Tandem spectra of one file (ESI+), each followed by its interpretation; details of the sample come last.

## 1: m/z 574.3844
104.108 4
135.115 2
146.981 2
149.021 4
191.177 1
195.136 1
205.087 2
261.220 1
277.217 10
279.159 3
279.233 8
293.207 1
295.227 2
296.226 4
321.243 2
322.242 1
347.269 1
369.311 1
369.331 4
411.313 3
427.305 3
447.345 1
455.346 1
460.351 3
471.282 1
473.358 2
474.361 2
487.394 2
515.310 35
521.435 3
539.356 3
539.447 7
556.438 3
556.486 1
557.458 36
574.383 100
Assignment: Ion formula probably C28H58NNaO7P+. Likely class: Glycerophospholipids. (p = 0.85). Retention time: 206 s.
Peak assignments: 574.383: C28H58NNaO7P+ (precursor); 515.310: C25H49NaO7P+; 460.351: C23H52NNaO4P+; 295.227: C18H31O3+; 279.233: C18H31O2+; 279.159: C16H23O4+; 277.217: C18H29O2+; 205.087: C12H13O3+; 146.981: C2H5NaO4P+; 104.108: C5H14NO+

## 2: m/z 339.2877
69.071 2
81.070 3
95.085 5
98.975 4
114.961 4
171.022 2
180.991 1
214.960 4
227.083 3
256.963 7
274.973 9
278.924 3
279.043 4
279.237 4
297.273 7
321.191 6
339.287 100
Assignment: Ion formula probably C21H39O3+. The call may need more than this one scan. Retention time: 203 s.

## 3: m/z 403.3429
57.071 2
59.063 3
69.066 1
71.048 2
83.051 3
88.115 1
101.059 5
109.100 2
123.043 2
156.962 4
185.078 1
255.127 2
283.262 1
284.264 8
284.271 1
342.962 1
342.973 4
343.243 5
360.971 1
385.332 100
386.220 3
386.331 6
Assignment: Likely formula C23H46O5 ([M+H]+, ion C23H47O5+). Likely class: Fatty Acyls. A better scan would help confirm this. (p = 0.88). Retention time: 212 s.
Chance of each structure for C23H46O5 [M+H]+: 18% [3-hydroxy-2,2-bis(hydroxymethyl)propyl] octadecanoate, CCCCCCCCCCCCCCCCCC(=O)OCC(CO)(CO)CO; 5% CC(CCC(C(=O)OCC(CO)(CO)CO)C(C)CC(C)(C)C)CC(C)(C)C; 77% none of these
Peak assignments: 385.332: C23H45O4+; 101.059: C5H9O2+

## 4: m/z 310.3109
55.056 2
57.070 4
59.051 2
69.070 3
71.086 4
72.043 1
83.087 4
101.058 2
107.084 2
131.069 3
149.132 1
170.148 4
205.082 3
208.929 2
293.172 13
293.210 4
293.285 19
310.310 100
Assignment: Ion formula probably C20H40NO+. Retention time: 219 s.

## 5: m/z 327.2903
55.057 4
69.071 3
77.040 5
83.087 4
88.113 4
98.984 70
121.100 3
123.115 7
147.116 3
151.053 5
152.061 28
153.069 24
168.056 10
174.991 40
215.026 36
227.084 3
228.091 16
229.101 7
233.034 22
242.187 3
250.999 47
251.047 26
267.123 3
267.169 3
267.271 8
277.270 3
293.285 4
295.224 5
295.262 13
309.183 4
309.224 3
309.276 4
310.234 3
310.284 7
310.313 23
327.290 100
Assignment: Mass differences fit CH4O to 295.262. Low-mass fragments fit 88.113 C5H14N+. No formula scored well. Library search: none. Retention time: 216 s.

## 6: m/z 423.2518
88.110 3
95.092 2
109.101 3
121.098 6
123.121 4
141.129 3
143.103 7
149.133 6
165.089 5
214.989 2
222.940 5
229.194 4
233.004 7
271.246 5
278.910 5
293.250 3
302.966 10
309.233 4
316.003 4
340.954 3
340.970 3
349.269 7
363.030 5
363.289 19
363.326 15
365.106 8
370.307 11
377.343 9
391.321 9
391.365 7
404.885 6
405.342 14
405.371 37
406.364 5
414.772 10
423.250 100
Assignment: Low-mass fragments fit 149.133 C11H17+, 109.101 C8H13+. No formula scored well. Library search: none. Retention time: 238 s.

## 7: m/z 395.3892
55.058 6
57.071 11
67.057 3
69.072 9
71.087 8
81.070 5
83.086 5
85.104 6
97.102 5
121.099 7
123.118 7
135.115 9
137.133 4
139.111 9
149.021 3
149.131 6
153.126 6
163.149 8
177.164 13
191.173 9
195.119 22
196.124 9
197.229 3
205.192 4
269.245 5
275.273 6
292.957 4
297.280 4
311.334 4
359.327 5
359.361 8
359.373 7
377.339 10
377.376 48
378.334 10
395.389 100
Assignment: Ion formula probably C26H51O2+. Retention time: 225 s.

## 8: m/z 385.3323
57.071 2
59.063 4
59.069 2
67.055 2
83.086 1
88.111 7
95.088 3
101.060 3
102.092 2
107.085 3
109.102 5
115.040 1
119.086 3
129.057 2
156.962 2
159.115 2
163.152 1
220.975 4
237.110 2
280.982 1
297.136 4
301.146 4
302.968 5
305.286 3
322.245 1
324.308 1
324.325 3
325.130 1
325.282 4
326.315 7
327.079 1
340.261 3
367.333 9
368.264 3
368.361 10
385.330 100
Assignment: Low-mass fragments fit 119.086 C9H11+, 109.102 C8H13+, 107.085 C8H11+, 101.060 C5H9O2+, 88.111 C5H14N+, 83.086 C6H11+, 67.055 C5H7+. No formula scored well. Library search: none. Retention time: 211 s.

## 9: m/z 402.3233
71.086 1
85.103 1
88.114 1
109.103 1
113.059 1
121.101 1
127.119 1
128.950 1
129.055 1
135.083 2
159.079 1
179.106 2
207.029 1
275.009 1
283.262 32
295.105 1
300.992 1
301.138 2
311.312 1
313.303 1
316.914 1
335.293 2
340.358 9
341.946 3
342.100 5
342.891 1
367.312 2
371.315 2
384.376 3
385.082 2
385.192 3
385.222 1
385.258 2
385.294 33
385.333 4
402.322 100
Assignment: Ion formula probably C22H44NO5+. (p = 0.69). Retention time: 237 s.
Peak assignments: 402.322: C22H44NO5+ (precursor); 385.294: C22H41O5+; 283.262: C18H35O2+; 179.106: C11H15O2+; 113.059: C6H9O2+

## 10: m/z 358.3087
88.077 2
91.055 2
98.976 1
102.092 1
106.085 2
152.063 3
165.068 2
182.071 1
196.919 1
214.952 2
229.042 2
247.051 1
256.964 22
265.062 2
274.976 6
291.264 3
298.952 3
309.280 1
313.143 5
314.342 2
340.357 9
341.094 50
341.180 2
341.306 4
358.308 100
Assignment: Composition C22H41NNaO+; not identified further. Another ion of the same compound would help confirm this. Retention time: 232 s.

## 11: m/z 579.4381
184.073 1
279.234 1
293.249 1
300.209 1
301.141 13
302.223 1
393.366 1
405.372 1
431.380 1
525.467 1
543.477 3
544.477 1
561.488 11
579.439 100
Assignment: Composition C36H60NaO4+; not identified further. Another ion of the same compound would help confirm this. Retention time: 215 s.

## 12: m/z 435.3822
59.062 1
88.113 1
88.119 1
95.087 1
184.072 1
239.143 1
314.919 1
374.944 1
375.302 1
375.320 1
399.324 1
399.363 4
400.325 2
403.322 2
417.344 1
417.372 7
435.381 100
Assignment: Ion formula probably C28H51O3+. A better scan would help confirm this. Retention time: 227 s.

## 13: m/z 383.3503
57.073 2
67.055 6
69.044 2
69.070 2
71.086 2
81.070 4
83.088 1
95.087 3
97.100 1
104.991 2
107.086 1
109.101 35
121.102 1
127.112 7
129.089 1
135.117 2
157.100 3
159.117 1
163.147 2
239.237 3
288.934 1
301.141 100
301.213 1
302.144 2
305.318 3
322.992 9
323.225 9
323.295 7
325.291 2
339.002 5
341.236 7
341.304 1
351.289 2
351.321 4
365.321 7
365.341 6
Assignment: Ion formula probably C24H47O3+. Retention time: 221 s.

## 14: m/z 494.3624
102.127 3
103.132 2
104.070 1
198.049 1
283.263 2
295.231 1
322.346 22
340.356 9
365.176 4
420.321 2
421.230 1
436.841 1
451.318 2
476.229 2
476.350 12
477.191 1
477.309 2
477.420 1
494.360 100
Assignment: Probably LPE O-20:1, C25H52NO6P, as [M+H]+. (p = 0.87). Retention time: 234 s.
Peak assignments: 494.360: C25H53NO6P+ (precursor); 476.350: C25H51NO5P+; 451.318: C23H48O6P+; 420.321: C22H47NO4P+; 340.356: C22H46NO+; 322.346: C22H44N+; 283.263: C18H35O2+; 102.127: C6H16N+

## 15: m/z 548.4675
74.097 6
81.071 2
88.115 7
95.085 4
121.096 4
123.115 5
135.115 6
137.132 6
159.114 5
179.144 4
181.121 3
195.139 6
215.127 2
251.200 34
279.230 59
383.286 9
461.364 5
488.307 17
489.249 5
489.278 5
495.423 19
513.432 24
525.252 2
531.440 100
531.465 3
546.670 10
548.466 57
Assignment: Mass differences fit NH3 to 531.440, H2O + NH3 to 513.432. Low-mass fragments fit 137.132 C10H17+. No formula scored well. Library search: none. Retention time: 204 s.

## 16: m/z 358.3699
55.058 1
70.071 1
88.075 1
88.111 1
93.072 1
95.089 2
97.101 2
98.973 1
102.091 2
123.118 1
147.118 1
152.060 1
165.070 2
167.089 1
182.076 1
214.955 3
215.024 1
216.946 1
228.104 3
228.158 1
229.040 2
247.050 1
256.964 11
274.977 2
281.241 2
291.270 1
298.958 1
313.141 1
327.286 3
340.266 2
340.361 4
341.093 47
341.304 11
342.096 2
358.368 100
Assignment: Ion formula probably C22H48NO2+. Retention time: 203 s.

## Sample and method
Species: Homo sapiens
Preparation in this study: Serum lipid extraction.
Run details: method: LC-QTOF positive mode; material: serum; clinical group: secondary progressive multiple sclerosis
Data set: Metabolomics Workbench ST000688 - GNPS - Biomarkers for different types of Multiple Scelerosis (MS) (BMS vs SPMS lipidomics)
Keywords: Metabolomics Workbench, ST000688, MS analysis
